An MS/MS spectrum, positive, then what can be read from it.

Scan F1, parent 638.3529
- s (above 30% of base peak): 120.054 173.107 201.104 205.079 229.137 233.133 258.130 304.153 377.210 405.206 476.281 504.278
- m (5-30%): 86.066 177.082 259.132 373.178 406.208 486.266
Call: Fragments with one fitting formula: 173.107 C11H13N2+. Retention 3.1 min.

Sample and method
Sample origin: Xerocomus spadiceus
Acquired on: impact HD
Sample: extract: methanol; material: mushroom fruiting body tissue; setting: wild collected, mushroom festival, rural
Dataset: Mount Pisgah Mushrooms 2019 Samples
Keywords: Mushrooms, Mount Pisgah
